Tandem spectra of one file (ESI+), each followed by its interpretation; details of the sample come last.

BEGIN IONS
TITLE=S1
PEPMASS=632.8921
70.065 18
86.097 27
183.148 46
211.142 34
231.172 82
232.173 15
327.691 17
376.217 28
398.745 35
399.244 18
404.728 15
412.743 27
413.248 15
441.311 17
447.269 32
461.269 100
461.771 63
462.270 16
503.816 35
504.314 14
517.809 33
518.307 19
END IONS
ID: By mass alone: 86.097 C5H12N+, 70.065 C4H8N+. Possible markers: 86.097 (leucine or isoleucine immonium), 70.065 (proline immonium). Formula: undetermined. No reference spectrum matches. RT = 4.8 min

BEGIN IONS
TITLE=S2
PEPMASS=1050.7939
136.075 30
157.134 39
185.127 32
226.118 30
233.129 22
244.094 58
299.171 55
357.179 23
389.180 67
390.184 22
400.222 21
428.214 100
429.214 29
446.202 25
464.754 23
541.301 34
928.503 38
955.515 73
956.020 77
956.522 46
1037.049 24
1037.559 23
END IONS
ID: By mass alone: 157.134 C8H17N2O+. Formula: undetermined. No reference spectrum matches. RT = 4.8 min

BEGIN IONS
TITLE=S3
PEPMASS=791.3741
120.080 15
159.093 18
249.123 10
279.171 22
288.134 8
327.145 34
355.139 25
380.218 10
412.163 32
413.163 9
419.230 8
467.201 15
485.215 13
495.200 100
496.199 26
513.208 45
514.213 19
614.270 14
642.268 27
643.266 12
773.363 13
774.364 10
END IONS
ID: C39H51N8O10+; most likely C39H50N8O10 as [M+H]+. No structure assigned. RT = 4.9 min.
Structure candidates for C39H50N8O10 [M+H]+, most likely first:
  CC(C)CC(NC(=O)C(Cc1ccccc1)NC(=O)C(NC(=O)CNC(=O)C(Cc1c[nH]c2ccccc12)NC(=O)CNC(=O)C1CCC(=O)N1)C(C)O)C(=O)O (in silico): 10%
  CCC(C)C(NC(=O)C(Cc1ccccc1)NC(=O)C(NC(=O)CNC(=O)C(Cc1c[nH]c2ccccc12)NC(=O)CNC(=O)C1CCC(=O)N1)C(C)O)C(=O)O (in silico): 3%
  something else: 87%
Peaks:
  773.363: C39H49N8O9+ (loss of H2O)
  513.208: C24H29N6O7+
  380.218: C19H30N3O5+
  288.134: C15H18N3O3+
  279.171: C15H23N2O3+
  249.123: C13H17N2O3+
  120.080: C8H10N+

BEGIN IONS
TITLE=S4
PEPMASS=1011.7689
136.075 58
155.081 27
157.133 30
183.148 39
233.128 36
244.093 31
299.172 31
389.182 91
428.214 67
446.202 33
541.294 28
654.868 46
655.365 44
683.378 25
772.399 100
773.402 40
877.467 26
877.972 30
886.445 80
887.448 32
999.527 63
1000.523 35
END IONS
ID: By mass alone: 157.133 C8H17N2O+, 155.081 C7H11N2O2+. Formula: undetermined. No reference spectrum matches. RT = 4.9 min

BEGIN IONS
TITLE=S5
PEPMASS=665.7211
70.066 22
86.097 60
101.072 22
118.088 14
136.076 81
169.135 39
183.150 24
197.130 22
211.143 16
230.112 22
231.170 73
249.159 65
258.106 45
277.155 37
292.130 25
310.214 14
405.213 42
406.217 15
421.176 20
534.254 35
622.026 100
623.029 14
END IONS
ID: By mass alone: 136.076 C8H10NO+. Possible markers: 136.076 (tyrosine immonium). Formula: undetermined. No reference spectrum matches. RT = 5.0 min

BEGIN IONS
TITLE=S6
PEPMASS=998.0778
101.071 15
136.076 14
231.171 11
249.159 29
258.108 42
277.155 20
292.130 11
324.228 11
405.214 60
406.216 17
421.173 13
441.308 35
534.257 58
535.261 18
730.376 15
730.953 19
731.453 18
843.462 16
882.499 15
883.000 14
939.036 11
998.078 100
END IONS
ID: By mass alone: 136.076 C8H10NO+, 101.071 C4H9N2O+. Possible markers: 136.076 (tyrosine immonium). Formula: undetermined. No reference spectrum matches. RT = 5.0 min

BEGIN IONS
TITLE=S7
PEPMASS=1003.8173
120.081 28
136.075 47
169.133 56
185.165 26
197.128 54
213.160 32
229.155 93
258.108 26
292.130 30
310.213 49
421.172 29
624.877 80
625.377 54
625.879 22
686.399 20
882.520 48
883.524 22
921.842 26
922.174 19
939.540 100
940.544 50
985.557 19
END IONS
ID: By mass alone: 169.133 C9H17N2O+, 120.081 C8H10N+. Possible markers: 120.081 (phenylalanine immonium). Formula: undetermined. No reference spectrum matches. RT = 5.1 min

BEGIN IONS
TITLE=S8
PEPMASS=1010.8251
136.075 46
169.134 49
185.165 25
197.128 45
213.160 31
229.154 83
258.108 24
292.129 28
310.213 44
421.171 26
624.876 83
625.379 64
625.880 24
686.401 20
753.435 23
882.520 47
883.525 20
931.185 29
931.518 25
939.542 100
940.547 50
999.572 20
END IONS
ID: By mass alone: 169.134 C9H17N2O+. Formula: undetermined. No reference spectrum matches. RT = 5.1 min

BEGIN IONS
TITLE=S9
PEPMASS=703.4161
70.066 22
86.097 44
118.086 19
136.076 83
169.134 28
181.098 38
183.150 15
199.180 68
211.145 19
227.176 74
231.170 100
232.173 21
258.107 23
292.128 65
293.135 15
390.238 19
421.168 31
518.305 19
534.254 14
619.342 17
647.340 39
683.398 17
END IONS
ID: By mass alone: 169.134 C9H17N2O+, 136.076 C8H10NO+, 118.086 C5H12NO2+, 86.097 C5H12N+. Possible markers: 136.076 (tyrosine immonium), 86.097 (leucine or isoleucine immonium). Formula: undetermined. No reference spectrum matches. RT = 5.1 min

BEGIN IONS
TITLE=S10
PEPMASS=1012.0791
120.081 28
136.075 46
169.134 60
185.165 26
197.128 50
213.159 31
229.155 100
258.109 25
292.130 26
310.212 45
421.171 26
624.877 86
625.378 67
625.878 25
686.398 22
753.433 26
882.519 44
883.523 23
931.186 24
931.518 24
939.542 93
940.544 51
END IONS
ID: By mass alone: 169.134 C9H17N2O+, 120.081 C8H10N+. Possible markers: 120.081 (phenylalanine immonium). Formula: undetermined. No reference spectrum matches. RT = 5.1 min

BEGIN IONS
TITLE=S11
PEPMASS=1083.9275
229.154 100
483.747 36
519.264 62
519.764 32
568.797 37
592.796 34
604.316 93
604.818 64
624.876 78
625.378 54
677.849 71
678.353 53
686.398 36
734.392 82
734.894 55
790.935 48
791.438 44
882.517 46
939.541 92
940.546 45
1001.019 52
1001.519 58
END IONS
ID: Formula: undetermined. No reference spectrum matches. RT = 5.1 min

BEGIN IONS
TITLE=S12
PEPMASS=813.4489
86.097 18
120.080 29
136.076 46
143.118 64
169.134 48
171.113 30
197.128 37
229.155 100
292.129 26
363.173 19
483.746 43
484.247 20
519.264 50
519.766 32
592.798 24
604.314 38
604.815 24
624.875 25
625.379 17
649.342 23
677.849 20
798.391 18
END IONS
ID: By mass alone: 171.113 C8H15N2O2+, 169.134 C9H17N2O+, 143.118 C7H15N2O+, 136.076 C8H10NO+, 120.080 C8H10N+. Possible markers: 136.076 (tyrosine immonium), 120.080 (phenylalanine immonium). Formula: undetermined. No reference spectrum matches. RT = 5.1 min

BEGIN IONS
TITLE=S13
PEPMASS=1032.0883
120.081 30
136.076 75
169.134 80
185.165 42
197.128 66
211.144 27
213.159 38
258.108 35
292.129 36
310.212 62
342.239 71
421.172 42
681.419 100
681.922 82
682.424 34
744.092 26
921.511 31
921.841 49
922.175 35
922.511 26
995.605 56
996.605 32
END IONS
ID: By mass alone: 169.134 C9H17N2O+, 136.076 C8H10NO+, 120.081 C8H10N+. Possible markers: 136.076 (tyrosine immonium), 120.081 (phenylalanine immonium). Formula: undetermined. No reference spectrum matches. RT = 5.2 min

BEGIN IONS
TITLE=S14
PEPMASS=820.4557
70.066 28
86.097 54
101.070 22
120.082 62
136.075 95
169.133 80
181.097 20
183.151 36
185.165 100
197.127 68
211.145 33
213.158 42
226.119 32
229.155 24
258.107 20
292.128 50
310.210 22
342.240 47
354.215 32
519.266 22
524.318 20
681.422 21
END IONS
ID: By mass alone: 101.070 C4H9N2O+, 86.097 C5H12N+. Possible markers: 86.097 (leucine or isoleucine immonium). Formula: undetermined. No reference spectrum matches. RT = 5.2 min

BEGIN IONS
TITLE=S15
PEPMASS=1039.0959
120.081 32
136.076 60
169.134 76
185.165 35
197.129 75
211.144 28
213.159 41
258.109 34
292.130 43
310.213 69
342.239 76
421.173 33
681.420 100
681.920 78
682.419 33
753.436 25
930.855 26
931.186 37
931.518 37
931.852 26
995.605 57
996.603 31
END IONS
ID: By mass alone: 169.134 C9H17N2O+, 136.076 C8H10NO+, 120.081 C8H10N+. Possible markers: 136.076 (tyrosine immonium), 120.081 (phenylalanine immonium). Formula: undetermined. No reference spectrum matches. RT = 5.2 min

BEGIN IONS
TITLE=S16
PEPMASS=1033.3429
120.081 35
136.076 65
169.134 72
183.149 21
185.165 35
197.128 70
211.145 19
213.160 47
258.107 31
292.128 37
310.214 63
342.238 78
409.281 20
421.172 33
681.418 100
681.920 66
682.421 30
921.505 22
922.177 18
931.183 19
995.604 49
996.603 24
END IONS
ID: By mass alone: 169.134 C9H17N2O+, 136.076 C8H10NO+, 120.081 C8H10N+. Possible markers: 136.076 (tyrosine immonium), 120.081 (phenylalanine immonium). Formula: undetermined. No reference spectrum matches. RT = 5.2 min

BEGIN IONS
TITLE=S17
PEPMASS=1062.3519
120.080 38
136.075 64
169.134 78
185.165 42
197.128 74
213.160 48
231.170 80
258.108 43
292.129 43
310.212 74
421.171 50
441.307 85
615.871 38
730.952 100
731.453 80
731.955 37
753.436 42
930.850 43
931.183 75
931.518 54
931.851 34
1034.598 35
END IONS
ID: By mass alone: 169.134 C9H17N2O+, 120.080 C8H10N+. Possible markers: 120.080 (phenylalanine immonium). Formula: undetermined. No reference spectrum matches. RT = 5.2 min

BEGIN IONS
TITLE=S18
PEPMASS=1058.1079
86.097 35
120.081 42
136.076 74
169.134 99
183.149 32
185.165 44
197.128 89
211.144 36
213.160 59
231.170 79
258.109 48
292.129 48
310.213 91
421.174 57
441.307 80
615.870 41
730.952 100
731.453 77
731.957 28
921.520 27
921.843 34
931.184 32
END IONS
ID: By mass alone: 169.134 C9H17N2O+, 136.076 C8H10NO+, 120.081 C8H10N+, 86.097 C5H12N+. Possible markers: 136.076 (tyrosine immonium), 120.081 (phenylalanine immonium), 86.097 (leucine or isoleucine immonium). Formula: undetermined. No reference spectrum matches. RT = 5.3 min

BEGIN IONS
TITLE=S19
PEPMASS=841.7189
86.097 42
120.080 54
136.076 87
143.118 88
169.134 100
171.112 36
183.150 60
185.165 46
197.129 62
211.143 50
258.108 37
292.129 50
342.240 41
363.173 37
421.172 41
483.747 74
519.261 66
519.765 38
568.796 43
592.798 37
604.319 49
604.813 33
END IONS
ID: By mass alone: 169.134 C9H17N2O+, 143.118 C7H15N2O+, 136.076 C8H10NO+, 120.080 C8H10N+, 86.097 C5H12N+. Possible markers: 136.076 (tyrosine immonium), 120.080 (phenylalanine immonium), 86.097 (leucine or isoleucine immonium). Formula: undetermined. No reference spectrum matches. RT = 5.3 min

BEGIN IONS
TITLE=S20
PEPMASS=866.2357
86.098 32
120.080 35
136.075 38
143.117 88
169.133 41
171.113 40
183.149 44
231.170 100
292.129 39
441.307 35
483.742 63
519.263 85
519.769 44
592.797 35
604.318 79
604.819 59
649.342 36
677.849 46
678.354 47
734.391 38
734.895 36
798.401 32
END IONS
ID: By mass alone: 171.113 C8H15N2O2+, 169.133 C9H17N2O+, 120.080 C8H10N+. Possible markers: 120.080 (phenylalanine immonium). Formula: undetermined. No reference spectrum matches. RT = 5.3 min

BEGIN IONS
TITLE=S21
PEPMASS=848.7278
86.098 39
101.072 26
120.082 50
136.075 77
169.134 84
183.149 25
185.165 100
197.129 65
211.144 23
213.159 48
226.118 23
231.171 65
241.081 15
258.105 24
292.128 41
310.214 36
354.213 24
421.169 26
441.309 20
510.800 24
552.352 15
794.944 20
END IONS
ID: By mass alone: 169.134 C9H17N2O+, 101.072 C4H9N2O+. Formula: undetermined. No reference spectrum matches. RT = 5.3 min

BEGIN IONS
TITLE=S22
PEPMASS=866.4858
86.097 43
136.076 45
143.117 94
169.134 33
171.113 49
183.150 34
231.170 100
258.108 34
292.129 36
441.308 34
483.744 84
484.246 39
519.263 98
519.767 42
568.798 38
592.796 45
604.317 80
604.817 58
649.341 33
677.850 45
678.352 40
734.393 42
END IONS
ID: By mass alone: 171.113 C8H15N2O2+, 169.134 C9H17N2O+, 136.076 C8H10NO+, 86.097 C5H12N+. Possible markers: 136.076 (tyrosine immonium), 86.097 (leucine or isoleucine immonium). Formula: undetermined. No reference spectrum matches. RT = 5.3 min

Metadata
Source given for the study: food metagenome
Acquired on: maXis
Material: goat milk
Method: dilution 1x
Study: GFOP - subsets - Qemistree
Tags: food, global foodomics
